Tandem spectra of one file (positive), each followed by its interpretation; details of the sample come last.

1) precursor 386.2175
* mz:368.207 | relInt:100 | id:C19H30NO6+ (loss of H2O)
* mz:102.055 | relInt:77 | id:C4H8NO2+
* mz:95.086 | relInt:60 | id:C7H11+
* mz:386.220 | relInt:48 | id:precursor
* mz:308.186 | relInt:28
* mz:351.145 | relInt:19
* mz:155.107 | relInt:17 | id:C9H15O2+
* mz:326.196 | relInt:17 | id:C17H28NO5+ (loss of C2H4O2)
* mz:333.134 | relInt:14
* mz:305.139 | relInt:12 | id:C17H21O5+ (loss of C2H11NO2)
* mz:216.139 | relInt:10
* mz:369.156 | relInt:10
* mz:351.108 | relInt:9
* mz:323.113 | relInt:8
* mz:287.129 | relInt:8 | id:C17H19O4+ (loss of C2H13NO3)
* mz:248.164 | relInt:8 | id:C15H22NO2+
* mz:323.150 | relInt:7 | id:C17H23O6+ (loss of C2H9NO)
* mz:245.118 | relInt:7
Interpretation: C19H32NO7+; most likely C19H31NO7 as [M+H]+. No structure assigned. Observed at 4.4 min.

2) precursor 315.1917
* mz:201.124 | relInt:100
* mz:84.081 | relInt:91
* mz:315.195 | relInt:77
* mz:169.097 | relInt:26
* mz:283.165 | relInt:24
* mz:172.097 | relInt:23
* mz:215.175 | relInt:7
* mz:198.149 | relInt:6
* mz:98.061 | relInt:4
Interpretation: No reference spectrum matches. Tentative formulas, best first: C15H27N2O5+ (score 0.55, explains 74%). The first would be C15H26N2O5 as [M+H]+. Under C15H27N2O5+: fragments: 283.165 C14H23N2O4+, 215.175 C11H23N2O2+, 201.124 C9H17N2O3+, 198.149 C11H20NO2+, 172.097 C8H14NO3+, 169.097 C8H13N2O2+, 98.061 C5H8NO+, 84.081 C5H10N+. Mass differences fit CH4O to 283.165. Observed at 2.0 min.

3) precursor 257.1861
* mz:100.113 | relInt:100 | id:C6H14N+
* mz:130.087 | relInt:20 | id:C6H12NO2+
* mz:100.076 | relInt:10 | id:C5H10NO+
* mz:257.188 | relInt:9 | id:precursor
* mz:168.138 | relInt:7 | id:C10H18NO+ (loss of C3H7NO2)
Interpretation: C13H25N2O3+; most likely C13H24N2O3 as [M+H]+. No structure assigned. Likely class: Carboxylic acids and derivatives. Observed at 3.7 min.
Possible structures for C13H24N2O3 [M+H]+ (probability): 0.12 CCC(C)C(NC)C(=O)N1CCCC1C(=O)OC (in silico); 0.88 other

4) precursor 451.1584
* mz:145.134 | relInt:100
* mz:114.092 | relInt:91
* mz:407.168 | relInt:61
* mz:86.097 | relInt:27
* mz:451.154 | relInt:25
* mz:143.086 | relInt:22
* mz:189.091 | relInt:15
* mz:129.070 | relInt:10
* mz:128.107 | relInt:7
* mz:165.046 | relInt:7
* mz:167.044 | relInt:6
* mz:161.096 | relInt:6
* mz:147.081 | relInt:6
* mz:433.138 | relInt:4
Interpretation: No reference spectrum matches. No confident formula. Small ions: 147.081 C10H11O+, 145.134 C7H17N2O+, 143.086 C11H11+, 129.070 C10H9+, 128.107 C7H14NO+, 114.092 C6H12NO+, 86.097 C5H12N+. Often a marker: 86.097 (leucine or isoleucine immonium); isomers are possible. Observed at 6.1 min.

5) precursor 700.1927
* mz:113.024 | relInt:100 | id:C5H5O3+
* mz:103.039 | relInt:42 | id:C4H7O3+
* mz:243.050 | relInt:22 | id:C10H11O7+
* mz:85.029 | relInt:12 | id:C4H5O2+
* mz:664.466 | relInt:8
* mz:131.034 | relInt:6 | id:C5H7O4+
* mz:163.060 | relInt:6 | id:C6H11O5+
Interpretation: C26H38NO21+; most likely C26H34O21 as [M+NH4]+. No structure assigned. Likely class: Carboxylic acids and derivatives. Observed at 7.8 min.

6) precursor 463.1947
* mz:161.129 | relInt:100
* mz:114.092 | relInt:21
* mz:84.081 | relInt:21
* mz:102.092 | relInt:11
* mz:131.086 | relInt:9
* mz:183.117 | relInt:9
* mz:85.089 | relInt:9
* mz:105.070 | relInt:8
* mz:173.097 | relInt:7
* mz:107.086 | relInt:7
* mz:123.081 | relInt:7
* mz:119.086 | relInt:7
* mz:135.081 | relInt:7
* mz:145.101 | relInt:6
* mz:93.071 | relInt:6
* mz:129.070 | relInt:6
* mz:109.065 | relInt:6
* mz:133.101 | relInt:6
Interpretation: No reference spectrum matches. No confident formula. Small ions: 161.129 C7H17N2O2+, 135.081 C9H11O+, 131.086 C10H11+, 129.070 C10H9+, 123.081 C8H11O+, 119.086 C9H11+, 114.092 C6H12NO+, 109.065 C7H9O+, 107.086 C8H11+, 105.070 C8H9+, 102.092 C5H12NO+, 93.071 C7H9+, 84.081 C5H10N+. Often a marker: 84.081 (lysine or pipecolate immonium); isomers are possible. Observed at 7.3 min.

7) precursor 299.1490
* mz:207.102 | relInt:100 | id:C12H15O3+ (loss of C3H8O3)
* mz:267.123 | relInt:77 | id:C14H19O5+ (loss of CH4O)
* mz:189.091 | relInt:52 | id:C12H13O2+
* mz:235.096 | relInt:51 | id:C13H15O4+ (loss of C2H8O2)
* mz:211.087 | relInt:30
* mz:299.150 | relInt:29 | id:precursor
* mz:161.096 | relInt:28 | id:C11H13O+
* mz:129.091 | relInt:27 | id:C7H13O2+
* mz:239.127 | relInt:24
* mz:217.086 | relInt:24 | id:C13H13O3+ (loss of C2H10O3)
* mz:221.117 | relInt:22
* mz:281.092 | relInt:21
* mz:249.112 | relInt:18
* mz:249.067 | relInt:16
* mz:97.065 | relInt:15 | id:C6H9O+
* mz:137.023 | relInt:15 | id:C7H5O3+
* mz:133.101 | relInt:15
* mz:179.107 | relInt:14 | id:C11H15O2+
Interpretation: C15H23O6+; most likely C15H22O6 as [M+H]+. No structure assigned. Observed at 7.6 min.

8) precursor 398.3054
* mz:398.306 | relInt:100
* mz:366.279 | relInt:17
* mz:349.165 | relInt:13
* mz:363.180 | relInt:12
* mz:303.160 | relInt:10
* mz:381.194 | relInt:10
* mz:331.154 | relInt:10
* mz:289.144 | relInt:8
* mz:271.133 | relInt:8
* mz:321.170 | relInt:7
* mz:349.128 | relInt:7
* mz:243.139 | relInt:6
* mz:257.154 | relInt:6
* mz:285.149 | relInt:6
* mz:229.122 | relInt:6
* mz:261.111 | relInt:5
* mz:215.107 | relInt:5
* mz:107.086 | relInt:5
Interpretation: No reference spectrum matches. No confident formula. Mass differences fit CH4O to 366.279. Small ions: 107.086 C8H11+. Observed at 8.4 min.

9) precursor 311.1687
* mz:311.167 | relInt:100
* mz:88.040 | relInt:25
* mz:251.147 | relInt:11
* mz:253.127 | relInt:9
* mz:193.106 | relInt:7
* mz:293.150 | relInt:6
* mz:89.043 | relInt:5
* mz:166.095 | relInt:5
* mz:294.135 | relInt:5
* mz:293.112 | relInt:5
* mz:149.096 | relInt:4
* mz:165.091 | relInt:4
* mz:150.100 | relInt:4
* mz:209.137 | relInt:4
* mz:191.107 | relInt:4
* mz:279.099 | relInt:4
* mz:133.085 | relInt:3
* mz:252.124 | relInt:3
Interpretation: Ion formula probably C16H24NO5+. What was isolated is the M+1 isotope of that ion. Observed at 3.4 min.

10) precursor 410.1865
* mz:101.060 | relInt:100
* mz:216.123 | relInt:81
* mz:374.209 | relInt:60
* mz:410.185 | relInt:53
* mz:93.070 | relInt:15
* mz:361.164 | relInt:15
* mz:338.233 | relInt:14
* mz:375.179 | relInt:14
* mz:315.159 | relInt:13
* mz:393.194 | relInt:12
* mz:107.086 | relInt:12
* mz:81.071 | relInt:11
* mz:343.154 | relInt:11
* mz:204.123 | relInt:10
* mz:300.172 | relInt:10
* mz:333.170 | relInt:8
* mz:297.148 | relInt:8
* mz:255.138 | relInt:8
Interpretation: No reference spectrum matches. No confident formula. Small ions: 107.086 C8H11+, 101.060 C5H9O2+, 93.070 C7H9+, 81.071 C6H9+. Observed at 8.2 min.

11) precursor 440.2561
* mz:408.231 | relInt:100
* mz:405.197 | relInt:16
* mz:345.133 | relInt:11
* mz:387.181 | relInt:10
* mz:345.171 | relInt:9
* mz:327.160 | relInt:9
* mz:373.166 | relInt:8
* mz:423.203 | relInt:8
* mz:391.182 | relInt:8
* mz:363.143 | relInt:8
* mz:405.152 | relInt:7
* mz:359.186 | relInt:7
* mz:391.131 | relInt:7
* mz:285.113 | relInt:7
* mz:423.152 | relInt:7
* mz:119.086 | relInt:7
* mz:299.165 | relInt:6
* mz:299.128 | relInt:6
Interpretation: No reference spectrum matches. Tentative formulas, best first: C23H39NO5P+ (score 0.26, explains 49%). Mass differences fit CH4O to 408.231. Small ions: 119.086 C9H11+. Observed at 7.2 min.

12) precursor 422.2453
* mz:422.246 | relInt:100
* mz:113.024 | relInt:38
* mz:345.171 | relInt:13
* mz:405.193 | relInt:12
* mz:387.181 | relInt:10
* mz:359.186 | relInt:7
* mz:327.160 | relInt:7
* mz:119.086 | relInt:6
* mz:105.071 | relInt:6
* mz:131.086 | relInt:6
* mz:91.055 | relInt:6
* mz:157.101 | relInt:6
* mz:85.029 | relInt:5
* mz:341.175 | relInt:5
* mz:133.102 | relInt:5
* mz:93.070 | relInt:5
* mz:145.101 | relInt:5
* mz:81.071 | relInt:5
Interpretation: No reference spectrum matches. No confident formula. Small ions: 157.101 C12H13+, 131.086 C10H11+, 119.086 C9H11+, 113.024 C5H5O3+, 105.071 C8H9+, 93.070 C7H9+, 91.055 C7H7+, 85.029 C4H5O2+. Often a marker: 91.055 (benzyl or tropylium); isomers are possible. Observed at 7.8 min.

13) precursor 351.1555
* mz:245.093 | relInt:100 | id:C13H13N2O3+
* mz:351.150 | relInt:40
* mz:319.129 | relInt:40
* mz:287.102 | relInt:29
* mz:291.134 | relInt:22 | id:C15H19N2O4+ (loss of C2H4O2)
* mz:259.107 | relInt:15
* mz:241.097 | relInt:14 | id:C14H13N2O2+
* mz:217.098 | relInt:14 | id:C12H13N2O2+
* mz:273.120 | relInt:12
* mz:333.168 | relInt:9
* mz:245.117 | relInt:9
* mz:164.071 | relInt:7 | id:C9H10NO2+
* mz:305.138 | relInt:7
* mz:287.164 | relInt:7
* mz:333.132 | relInt:7
* mz:227.107 | relInt:7 | id:C15H15O2+
* mz:315.158 | relInt:6
* mz:213.090 | relInt:6
Interpretation: C17H23N2O6+; most likely C17H22N2O6 as [M+H]+. No structure assigned. Observed at 6.1 min.

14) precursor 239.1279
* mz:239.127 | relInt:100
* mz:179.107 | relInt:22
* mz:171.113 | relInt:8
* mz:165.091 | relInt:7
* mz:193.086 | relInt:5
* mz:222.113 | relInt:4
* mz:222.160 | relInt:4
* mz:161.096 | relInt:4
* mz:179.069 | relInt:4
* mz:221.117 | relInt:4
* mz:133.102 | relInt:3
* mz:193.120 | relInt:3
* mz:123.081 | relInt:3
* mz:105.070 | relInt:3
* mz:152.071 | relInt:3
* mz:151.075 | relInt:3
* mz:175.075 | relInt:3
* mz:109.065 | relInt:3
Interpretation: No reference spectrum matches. No confident formula. Mass differences fit H2O to 221.117, C2H6O to 193.086, C2H4O2 to 179.107. Small ions: 171.113 C8H15N2O2+, 161.096 C11H13O+, 123.081 C8H11O+, 109.065 C7H9O+, 105.070 C8H9+. Observed at 3.4 min.

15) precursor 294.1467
* mz:130.087 | relInt:100 | id:C6H12NO2+
* mz:258.170 | relInt:44
* mz:101.060 | relInt:43 | id:C5H9O2+
* mz:98.061 | relInt:23 | id:C5H8NO+
* mz:234.112 | relInt:16
* mz:262.144 | relInt:13
* mz:141.091 | relInt:6 | id:C8H13O2+
* mz:276.124 | relInt:6
* mz:100.076 | relInt:5 | id:C5H10NO+
* mz:262.108 | relInt:4
Interpretation: Ion formula probably C14H25KNO3+. Another ion of the same compound would help confirm this. Observed at 4.6 min.

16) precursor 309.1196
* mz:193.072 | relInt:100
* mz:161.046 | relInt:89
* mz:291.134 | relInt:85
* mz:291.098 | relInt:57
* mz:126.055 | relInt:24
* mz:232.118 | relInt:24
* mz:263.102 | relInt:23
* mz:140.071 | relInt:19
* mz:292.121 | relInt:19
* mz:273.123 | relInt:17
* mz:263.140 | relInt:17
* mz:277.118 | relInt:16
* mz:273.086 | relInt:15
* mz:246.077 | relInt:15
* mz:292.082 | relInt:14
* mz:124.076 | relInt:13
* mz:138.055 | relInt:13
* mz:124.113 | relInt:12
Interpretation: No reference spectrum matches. No confident formula. Small ions: 161.046 C7H5N4O+, 140.071 C7H10NO2+, 126.055 C6H8NO2+, 124.113 C8H14N+, 124.076 C7H10NO+. Observed at 2.0 min.

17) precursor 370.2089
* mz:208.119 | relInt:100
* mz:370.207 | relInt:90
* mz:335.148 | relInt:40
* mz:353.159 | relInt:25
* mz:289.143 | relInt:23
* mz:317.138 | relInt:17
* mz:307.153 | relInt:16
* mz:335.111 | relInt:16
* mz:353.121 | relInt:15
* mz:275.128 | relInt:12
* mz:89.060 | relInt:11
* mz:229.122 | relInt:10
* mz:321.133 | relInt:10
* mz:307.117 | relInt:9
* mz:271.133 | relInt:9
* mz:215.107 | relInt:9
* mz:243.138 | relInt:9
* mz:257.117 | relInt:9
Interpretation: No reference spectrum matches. No confident formula. Small ions: 89.060 C4H9O2+. Observed at 5.5 min.

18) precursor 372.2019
* mz:88.040 | relInt:100 | id:C3H6NO2+
* mz:354.192 | relInt:79 | id:C18H28NO6+ (loss of H2O)
* mz:203.107 | relInt:51 | id:C13H15O2+
* mz:337.134 | relInt:45
* mz:175.112 | relInt:42 | id:C12H15O+
* mz:95.086 | relInt:37 | id:C7H11+
* mz:291.128 | relInt:26
* mz:319.123 | relInt:26
* mz:355.146 | relInt:22
* mz:202.123 | relInt:19 | id:C13H16NO+
* mz:309.139 | relInt:19
* mz:235.133 | relInt:18 | id:C14H19O3+
* mz:294.170 | relInt:17 | id:C16H24NO4+ (loss of C2H6O3)
* mz:245.117 | relInt:16 | id:C15H17O3+
* mz:207.138 | relInt:15 | id:C13H19O2+
* mz:273.117 | relInt:15
* mz:133.101 | relInt:13
* mz:231.102 | relInt:12
Interpretation: C18H30NO7+; most likely C18H29NO7 as [M+H]+. No structure assigned. Observed at 4.1 min.

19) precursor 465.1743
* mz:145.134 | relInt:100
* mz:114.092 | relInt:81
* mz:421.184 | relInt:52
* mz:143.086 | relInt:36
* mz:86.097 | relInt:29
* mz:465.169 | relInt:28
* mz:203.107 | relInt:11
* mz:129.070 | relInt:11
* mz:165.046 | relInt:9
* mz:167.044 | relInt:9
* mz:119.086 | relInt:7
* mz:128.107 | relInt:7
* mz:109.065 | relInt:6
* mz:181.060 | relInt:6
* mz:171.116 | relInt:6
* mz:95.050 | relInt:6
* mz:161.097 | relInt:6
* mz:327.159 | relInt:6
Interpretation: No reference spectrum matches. No confident formula. Small ions: 145.134 C7H17N2O+, 143.086 C11H11+, 129.070 C10H9+, 128.107 C7H14NO+, 119.086 C9H11+, 114.092 C6H12NO+, 109.065 C7H9O+, 95.050 C6H7O+, 86.097 C5H12N+. Often a marker: 86.097 (leucine or isoleucine immonium); isomers are possible. Observed at 6.9 min.

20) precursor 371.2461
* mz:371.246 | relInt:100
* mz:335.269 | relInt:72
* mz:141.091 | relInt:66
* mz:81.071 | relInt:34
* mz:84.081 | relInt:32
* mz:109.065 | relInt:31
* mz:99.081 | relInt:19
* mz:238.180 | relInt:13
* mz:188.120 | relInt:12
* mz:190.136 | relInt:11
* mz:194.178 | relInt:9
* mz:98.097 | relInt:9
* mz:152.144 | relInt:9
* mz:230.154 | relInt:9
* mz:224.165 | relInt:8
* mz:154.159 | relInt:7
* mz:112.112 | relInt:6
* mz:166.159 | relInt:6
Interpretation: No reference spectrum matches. No confident formula. Mass differences fit HCl to 335.269. Small ions: 152.144 C10H18N+, 141.091 C8H13O2+, 112.112 C7H14N+, 109.065 C7H9O+, 99.081 C6H11O+, 98.097 C6H12N+, 84.081 C5H10N+, 81.071 C6H9+. Often a marker: 84.081 (lysine or pipecolate immonium); isomers are possible. Observed at 7.6 min.

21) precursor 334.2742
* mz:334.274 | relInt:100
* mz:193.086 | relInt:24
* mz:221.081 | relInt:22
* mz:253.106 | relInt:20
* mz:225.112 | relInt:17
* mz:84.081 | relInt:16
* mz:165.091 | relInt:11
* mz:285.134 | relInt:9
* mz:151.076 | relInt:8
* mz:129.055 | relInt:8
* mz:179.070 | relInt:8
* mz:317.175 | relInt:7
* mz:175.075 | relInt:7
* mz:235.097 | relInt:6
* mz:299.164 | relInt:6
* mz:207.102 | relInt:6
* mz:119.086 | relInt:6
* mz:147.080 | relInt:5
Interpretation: Ion formula probably C21H36NO2+. This scan alone may not settle the call. Observed at 7.6 min.

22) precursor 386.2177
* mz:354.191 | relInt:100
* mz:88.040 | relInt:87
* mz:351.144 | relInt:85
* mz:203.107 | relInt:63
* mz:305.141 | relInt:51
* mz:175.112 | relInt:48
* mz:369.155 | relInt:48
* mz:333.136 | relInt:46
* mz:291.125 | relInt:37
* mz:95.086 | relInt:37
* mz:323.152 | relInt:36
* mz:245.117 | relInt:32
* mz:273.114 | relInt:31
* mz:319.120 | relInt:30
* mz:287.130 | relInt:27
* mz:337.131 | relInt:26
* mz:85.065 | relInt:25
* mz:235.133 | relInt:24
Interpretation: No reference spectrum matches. No confident formula. Mass differences fit CH4O to 354.191. Small ions: 95.086 C7H11+, 88.040 C3H6NO2+, 85.065 C5H9O+. Observed at 5.3 min.

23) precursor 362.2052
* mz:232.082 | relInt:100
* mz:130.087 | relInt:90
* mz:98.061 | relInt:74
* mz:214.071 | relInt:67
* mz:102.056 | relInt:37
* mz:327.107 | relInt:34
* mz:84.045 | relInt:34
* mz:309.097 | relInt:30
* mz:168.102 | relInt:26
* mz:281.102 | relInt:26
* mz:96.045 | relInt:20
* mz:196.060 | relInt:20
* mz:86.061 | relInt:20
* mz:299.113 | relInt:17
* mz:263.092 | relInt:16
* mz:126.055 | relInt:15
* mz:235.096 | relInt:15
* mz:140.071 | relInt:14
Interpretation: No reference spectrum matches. No confident formula. Small ions: 140.071 C7H10NO2+, 130.087 C6H12NO2+, 126.055 C6H8NO2+, 102.056 C4H8NO2+, 98.061 C5H8NO+, 96.045 C5H6NO+, 86.061 C4H8NO+, 84.045 C4H6NO+. Often a marker: 84.045 (glutamate or glutamine fragment); isomers are possible. Observed at 2.9 min.

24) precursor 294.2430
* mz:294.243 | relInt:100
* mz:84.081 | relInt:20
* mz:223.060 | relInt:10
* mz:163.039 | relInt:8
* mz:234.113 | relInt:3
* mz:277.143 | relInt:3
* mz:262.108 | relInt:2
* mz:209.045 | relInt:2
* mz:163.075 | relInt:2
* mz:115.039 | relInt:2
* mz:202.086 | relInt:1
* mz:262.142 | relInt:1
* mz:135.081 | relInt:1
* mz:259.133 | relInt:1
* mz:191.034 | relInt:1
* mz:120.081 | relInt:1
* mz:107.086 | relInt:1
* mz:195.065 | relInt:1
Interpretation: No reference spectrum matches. No confident formula. Small ions: 135.081 C9H11O+, 120.081 C8H10N+, 107.086 C8H11+, 84.081 C5H10N+. Often a marker: 84.081 (lysine or pipecolate immonium); isomers are possible. Observed at 6.7 min.

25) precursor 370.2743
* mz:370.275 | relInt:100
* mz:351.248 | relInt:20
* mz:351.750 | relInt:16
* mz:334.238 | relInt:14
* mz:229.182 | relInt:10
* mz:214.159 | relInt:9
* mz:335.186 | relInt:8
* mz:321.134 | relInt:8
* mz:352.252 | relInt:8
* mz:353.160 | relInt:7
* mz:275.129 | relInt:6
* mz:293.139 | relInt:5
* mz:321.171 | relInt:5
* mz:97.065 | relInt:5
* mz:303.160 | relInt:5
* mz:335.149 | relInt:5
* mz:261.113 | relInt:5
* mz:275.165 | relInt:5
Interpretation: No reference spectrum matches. No confident formula. Small ions: 97.065 C6H9O+. Observed at 8.1 min.

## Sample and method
Source given for the study: environmental samples
MS platform: Q Exactive
Preparation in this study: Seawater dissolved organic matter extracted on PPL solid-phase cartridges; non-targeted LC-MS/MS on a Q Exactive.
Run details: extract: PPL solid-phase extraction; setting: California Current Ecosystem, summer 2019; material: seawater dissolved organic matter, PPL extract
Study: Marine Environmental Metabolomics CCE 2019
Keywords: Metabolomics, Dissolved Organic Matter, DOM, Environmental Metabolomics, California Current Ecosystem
